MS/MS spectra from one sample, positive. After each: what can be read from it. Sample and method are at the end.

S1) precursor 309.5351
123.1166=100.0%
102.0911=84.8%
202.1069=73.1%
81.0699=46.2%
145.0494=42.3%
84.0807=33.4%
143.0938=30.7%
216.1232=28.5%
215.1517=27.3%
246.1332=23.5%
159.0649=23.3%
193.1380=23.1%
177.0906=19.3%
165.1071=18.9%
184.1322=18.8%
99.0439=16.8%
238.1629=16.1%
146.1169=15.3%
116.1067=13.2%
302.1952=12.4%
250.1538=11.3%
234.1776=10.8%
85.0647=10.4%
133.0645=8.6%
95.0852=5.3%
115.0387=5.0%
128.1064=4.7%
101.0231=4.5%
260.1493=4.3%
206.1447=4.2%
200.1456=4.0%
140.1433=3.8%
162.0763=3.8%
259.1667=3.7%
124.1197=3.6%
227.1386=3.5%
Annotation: No confident formula. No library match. RT = 2.9 min

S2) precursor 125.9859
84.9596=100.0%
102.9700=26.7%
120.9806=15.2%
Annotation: Likely calcium adduct ion: CaC3H4NO2+. RT = 3.0 min

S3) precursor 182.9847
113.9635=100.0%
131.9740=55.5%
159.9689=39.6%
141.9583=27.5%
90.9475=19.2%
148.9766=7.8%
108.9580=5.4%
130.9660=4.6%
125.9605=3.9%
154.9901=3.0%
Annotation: Reads as inorganic or metal-containing ion. RT = 3.0 min

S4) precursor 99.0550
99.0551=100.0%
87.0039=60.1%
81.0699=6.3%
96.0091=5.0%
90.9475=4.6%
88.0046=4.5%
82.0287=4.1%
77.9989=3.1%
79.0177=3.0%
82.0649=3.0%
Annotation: Tentative composition C4H7N2O+. RT = 3.0 min

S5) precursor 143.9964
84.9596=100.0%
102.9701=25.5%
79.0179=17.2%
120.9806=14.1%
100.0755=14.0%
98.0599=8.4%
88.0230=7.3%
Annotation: Likely calcium adduct ion: CaC3H6NO3+. RT = 3.1 min

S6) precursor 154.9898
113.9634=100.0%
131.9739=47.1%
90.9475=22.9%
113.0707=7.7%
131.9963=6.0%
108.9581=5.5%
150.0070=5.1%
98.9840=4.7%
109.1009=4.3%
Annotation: Reads as inorganic or metal-containing ion. RT = 3.1 min

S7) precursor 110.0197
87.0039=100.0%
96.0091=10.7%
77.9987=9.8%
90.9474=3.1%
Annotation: Likely magnesium adduct ion: MgC2H4N3O+. RT = 3.2 min

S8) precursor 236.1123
142.1224=100.0%
136.0521=78.4% = C8H8O2+•
159.0648=65.5% = C7H11O4+ (loss of C2H7NO2)
123.1167=9.2%
96.0206=9.1%
180.0785=7.9%
Annotation: The ion is C9H18NO6+. A better scan would help confirm this. RT = 3.2 min

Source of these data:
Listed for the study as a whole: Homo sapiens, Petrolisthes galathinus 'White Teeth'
Mass spectrometer: Q Exactive
Study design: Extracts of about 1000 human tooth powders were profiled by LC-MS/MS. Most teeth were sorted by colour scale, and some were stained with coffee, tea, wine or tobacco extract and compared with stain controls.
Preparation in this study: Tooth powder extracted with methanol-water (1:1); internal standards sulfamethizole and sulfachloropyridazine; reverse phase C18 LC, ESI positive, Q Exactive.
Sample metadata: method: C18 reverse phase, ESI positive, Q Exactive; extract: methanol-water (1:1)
Dataset: phase2 1000 teeth
